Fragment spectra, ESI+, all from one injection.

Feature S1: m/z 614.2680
m=462.266 h=100 "C22H40NO9+"
m=337.252 h=41 "C24H33O+"
m=463.268 h=27
m=480.276 h=14 "C22H42NO10+"
m=319.241 h=12 "C24H31+"
m=464.267 h=11
m=126.022 h=10 "C2H8NO3S+"
m=338.256 h=10
m=227.142 h=9 "C16H19O+"
m=208.062 h=8 "C10H10NO4+"
Annotation: Ion formula probably C26H48NO11S2+. This ion alone may not settle the call. (p = 0.57). Eluted at 2.1 min.

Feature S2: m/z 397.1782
m=234.149 h=100 "C14H20NO2+"
m=192.138 h=26 "C12H18NO+"
m=176.107 h=21 "C11H14NO+"
m=216.137 h=21 "C14H18NO+"
m=148.076 h=17 "C9H10NO+"
m=235.151 h=12
m=188.106 h=6 "C12H14NO+"
m=192.099 h=6
m=164.107 h=5 "C10H14NO+"
m=193.141 h=5
Annotation: Ion formula probably C19H29N2O5S+. (p = 0.56). Eluted at 2.1 min.

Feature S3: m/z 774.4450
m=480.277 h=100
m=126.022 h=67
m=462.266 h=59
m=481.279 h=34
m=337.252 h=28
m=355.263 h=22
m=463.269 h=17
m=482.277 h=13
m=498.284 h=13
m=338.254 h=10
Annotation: Formula: undetermined. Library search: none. Eluted at 2.1 min.

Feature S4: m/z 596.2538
m=462.265 h=100
m=337.252 h=82 "C24H33O+"
m=126.022 h=43 "C2H8NO3S+"
m=463.270 h=33
m=227.142 h=32 "C16H19O+"
m=319.242 h=31 "C24H31+"
m=209.131 h=23 "C16H17+"
m=208.064 h=23 "C7H14NO4S+"
m=199.147 h=15 "C15H19+"
m=159.117 h=14 "C12H15+"
Annotation: [M+H]+ of C26H45NO10S2; a weak lead is 3-Sulfocholyltaurine, CC(CCC(=O)NCCS(=O)(=O)O)C1CCC2C3C(O)CC4CC(OS(=O)(=O)O)CCC4(C)C3CC(O)C12C or something close to it. (p = 0.52). Eluted at 2.1 min.
Candidates for C26H45NO10S2 [M+H]+, with the chance of each: 0.40 3-Sulfocholyltaurine, CC(CCC(=O)NCCS(=O)(=O)O)C1CCC2C3C(O)CC4CC(OS(=O)(=O)O)CCC4(C)C3CC(O)C12C; 0.13 CC(CCC(=O)NCCS(=O)(=O)O)C1CCC2C3C(OS(=O)(=O)O)CC4CC(O)CCC4(C)C3CC(O)C12C; 0.06 CC(CCC(=O)NCCS(=O)(=O)O)C1CCC2C3C(OS(=O)(=O)O)C(O)C4CC(O)CCC4(C)C3CCC12C; 0.41 none of these

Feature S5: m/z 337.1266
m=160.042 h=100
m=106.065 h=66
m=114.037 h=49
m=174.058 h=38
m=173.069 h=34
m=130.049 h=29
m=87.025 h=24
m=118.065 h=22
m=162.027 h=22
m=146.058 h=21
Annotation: By mass alone: 118.065 C8H8N+, 106.065 C7H8N+. Formula: undetermined. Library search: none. Eluted at 2.1 min.

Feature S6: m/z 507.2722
m=331.189 h=100 "C20H27O4+"
m=382.259 h=71
m=507.272 h=66 "C23H43N2O8S+ (precursor)"
m=221.153 h=62 "C14H21O2+"
m=126.022 h=34 "C2H8NO3S+"
m=203.143 h=28 "C14H19O+"
m=185.132 h=28 "C14H17+"
m=144.101 h=26 "C7H14NO2+"
m=332.194 h=26
m=203.106 h=26 "C13H15O2+"
Annotation: Ion C23H43N2O8S+, likely [M+H]+ of C23H42N2O8S; structure open. A better scan would help confirm this. (p = 0.72). Eluted at 2.2 min.

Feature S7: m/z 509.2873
m=384.271 h=100 "C21H38NO5+"
m=126.022 h=96 "C2H8NO3S+"
m=509.287 h=73 "C23H45N2O8S+ (precursor)"
m=259.188 h=35
m=330.172 h=29 "C16H28NO4S+"
m=177.164 h=26 "C13H21+"
m=385.277 h=24
m=333.206 h=24
m=269.190 h=24 "C19H25O+"
m=85.028 h=21 "C4H5O2+"
Annotation: Ion C23H45N2O8S+, likely [M+H]+ of C23H44N2O8S; structure open. (p = 0.88). Eluted at 2.2 min.
Candidates for C23H44N2O8S [M+H]+, with the chance of each: 0.22 C[N+](C)(C)CC(CC(=O)[O-])OC(=O)CCCCCCCCCCCCC(=O)NCCS(=O)(=O)O (in silico); 0.78 none of these

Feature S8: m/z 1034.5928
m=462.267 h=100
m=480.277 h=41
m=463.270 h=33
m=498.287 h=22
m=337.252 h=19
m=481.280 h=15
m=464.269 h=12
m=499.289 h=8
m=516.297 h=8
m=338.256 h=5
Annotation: Ion C46H92N5O16S2+, likely [2M+NH4]+ of C23H44N2O8S; structure open. This ion alone may not settle the call. (p = 0.78). Eluted at 2.2 min.

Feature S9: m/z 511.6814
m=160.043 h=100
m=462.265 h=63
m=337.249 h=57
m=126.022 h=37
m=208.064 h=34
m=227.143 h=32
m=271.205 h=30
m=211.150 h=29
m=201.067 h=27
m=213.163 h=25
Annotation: Formula: undetermined. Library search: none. Eluted at 2.2 min.

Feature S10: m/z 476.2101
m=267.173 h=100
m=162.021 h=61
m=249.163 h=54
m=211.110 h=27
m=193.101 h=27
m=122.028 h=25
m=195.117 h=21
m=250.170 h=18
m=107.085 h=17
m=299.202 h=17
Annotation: By mass alone: 107.085 C8H11+. Formula: undetermined. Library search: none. Eluted at 2.3 min.

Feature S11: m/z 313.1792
m=211.111 h=100 "C15H15O+"
m=267.173 h=58 "C19H23O+ (CH2O2 lost)"
m=169.100 h=31 "C13H13+"
m=210.137 h=28
m=145.099 h=22
m=197.095 h=21 "C14H13O+"
m=187.112 h=19 "C13H15O+"
m=183.119 h=18
m=173.096 h=17 "C12H13O+"
m=167.084 h=16 "C13H11+"
Annotation: Ion C20H25O3+, likely [M+H]+ of C20H24O3; structure open. (p = 0.86). Eluted at 2.3 min.
Candidates for C20H24O3 [M+H]+, with the chance of each: 0.26 CCc1c(C)ccc2c1C(=O)CC1C3(C)CCCC21COC3=O; 0.08 C=C(C)c1ccc2c(c1)C(=O)CC1C(C)(C(=O)O)CCCC21C (in silico); 0.04 CCc1c(C)ccc2c1C(=O)CC1C3(C)CCCC21OCC3=O; 0.62 none of these

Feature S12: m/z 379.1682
m=202.123 h=100 "C13H16NO+"
m=203.127 h=18
m=216.138 h=15 "C14H18NO+"
m=174.091 h=15 "C11H12NO+"
m=235.099 h=9 "C10H19O4S+"
m=234.095 h=9 "C13H16NOS+"
m=217.144 h=6
m=259.076 h=5 "C10H15N2O4S+"
m=286.239 h=5
m=201.113 h=5 "C10H17O4+"
Annotation: Ion C19H27N2O4S+, likely [M+H]+ of C19H26N2O4S; structure open. A better scan would help confirm this. (p = 0.71). Eluted at 2.3 min.

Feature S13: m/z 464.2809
m=287.089 h=100
m=167.034 h=86 "C8H7O4+"
m=126.021 h=68 "C2H8NO3S+"
m=201.163 h=40 "C15H21+"
m=159.117 h=33 "C12H15+"
m=175.148 h=28 "C13H19+"
m=135.118 h=27
m=147.044 h=26 "C9H7O2+"
m=161.133 h=26 "C12H17+"
m=199.144 h=24
Annotation: Ion formula probably C26H42NO4S+. Likely class: Steroids and steroid derivatives. (p = 0.69). Eluted at 2.3 min.

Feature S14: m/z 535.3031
m=412.304 h=100 "C23H42NO5+"
m=126.021 h=49 "C2H8NO3S+"
m=287.220 h=42 "C16H31O4+"
m=535.303 h=30 "C25H47N2O8S+ (precursor)"
m=144.101 h=24 "C7H14NO2+"
m=85.029 h=24 "C4H5O2+"
m=410.289 h=23 "C23H40NO5+"
m=411.320 h=22 "C23H43N2O4+"
m=358.203 h=21 "C18H32NO4S+"
m=325.238 h=20 "C19H33O4+"
Annotation: Ion formula probably C25H47N2O8S+. A better scan would help confirm this. (p = 0.73). Eluted at 2.3 min.
Candidates for C25H46N2O8S [M+H]+, with the chance of each: 0.13 C[N+](C)(C)CC(CC(=O)[O-])OC(=O)CCCCCCCC=CCCCCCC(=O)NCCS(=O)(=O)O (in silico); 0.87 none of these

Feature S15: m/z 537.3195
m=537.318 h=100
m=412.305 h=90 "C23H42NO5+"
m=126.021 h=52 "C2H8NO3S+"
m=214.124 h=24 "C11H20NOS+"
m=413.307 h=22
m=85.029 h=22 "C4H5O2+"
m=287.221 h=20 "C16H31O4+"
m=358.207 h=19 "C18H32NO4S+"
m=268.227 h=18 "C16H30NO2+"
m=223.205 h=16 "C15H27O+"
Annotation: Ion C25H49N2O8S+, likely [M+H]+ of C25H48N2O8S; structure open. Likely class: Fatty Acyls. (p = 0.89). Eluted at 2.3 min.
Candidates for C25H48N2O8S [M+H]+, with the chance of each: 0.22 C[N+](C)(C)CC(CC(=O)[O-])OC(=O)CCCCCCCCCCCCCCC(=O)NCCS(=O)(=O)O (in silico); 0.78 none of these

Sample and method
Species: Mus musculus
MS platform: impact
Sample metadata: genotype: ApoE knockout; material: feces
Project: ApoE-Knockout Mice Hypoxia Antibiotics
